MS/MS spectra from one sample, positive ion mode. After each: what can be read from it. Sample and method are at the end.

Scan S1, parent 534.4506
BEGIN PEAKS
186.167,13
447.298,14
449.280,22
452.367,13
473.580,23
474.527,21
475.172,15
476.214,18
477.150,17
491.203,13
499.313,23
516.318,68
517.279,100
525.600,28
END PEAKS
Best ion formula, uncertain: C33H60NO4+. A better scan would help confirm this. Much of the strong signal is not assigned to this ion. Eluted at 915 s.

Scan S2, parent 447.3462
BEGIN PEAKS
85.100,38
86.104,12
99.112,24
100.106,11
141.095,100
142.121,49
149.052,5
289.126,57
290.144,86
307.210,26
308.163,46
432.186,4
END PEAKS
Best ion formula, uncertain: C28H47O4+. A better scan would help confirm this. Much of the strong signal is not assigned to this ion. Eluted at 907 s.

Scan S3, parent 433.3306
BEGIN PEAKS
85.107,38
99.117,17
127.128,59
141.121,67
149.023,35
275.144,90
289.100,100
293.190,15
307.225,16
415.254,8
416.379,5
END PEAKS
Best ion formula, uncertain: C27H45O4+. A better scan would help confirm this. Much of the strong signal is not assigned to this ion. Eluted at 902 s.

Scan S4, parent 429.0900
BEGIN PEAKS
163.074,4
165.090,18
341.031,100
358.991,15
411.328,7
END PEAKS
Likely siloxane background ion. A better scan would help confirm this. (p = 0.93). Eluted at 910 s.

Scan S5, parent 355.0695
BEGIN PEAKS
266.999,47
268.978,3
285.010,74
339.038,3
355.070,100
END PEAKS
Likely siloxane background ion. (p = 0.95). Eluted at 911 s.

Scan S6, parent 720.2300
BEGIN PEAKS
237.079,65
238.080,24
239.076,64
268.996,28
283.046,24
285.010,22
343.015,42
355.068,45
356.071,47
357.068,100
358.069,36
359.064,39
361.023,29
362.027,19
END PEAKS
Tentative formulas, best first: C37H38NO14+ (96% of fragment height). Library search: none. Eluted at 909 s.

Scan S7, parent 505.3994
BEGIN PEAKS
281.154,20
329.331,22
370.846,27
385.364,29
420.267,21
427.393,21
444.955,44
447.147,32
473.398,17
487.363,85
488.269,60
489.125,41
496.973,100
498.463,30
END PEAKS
Best ion formula, uncertain: C30H53N2O4+. A better scan would help confirm this. Much of the strong signal is not assigned to this ion. Eluted at 905 s.

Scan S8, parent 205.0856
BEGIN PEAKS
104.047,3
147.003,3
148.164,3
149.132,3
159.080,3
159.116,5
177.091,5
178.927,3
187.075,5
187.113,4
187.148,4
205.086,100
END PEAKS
Best ion formula, uncertain: C12H13O3+. Eluted at 911 s.

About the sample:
Source: Homo sapiens
Mass spectrometer: LTQ Velos ETD
This injection: clinical group: reference population, no known metabolic disease; material: cerebrospinal fluid; method: LC-MS/MS lipidomics, positive mode
Study: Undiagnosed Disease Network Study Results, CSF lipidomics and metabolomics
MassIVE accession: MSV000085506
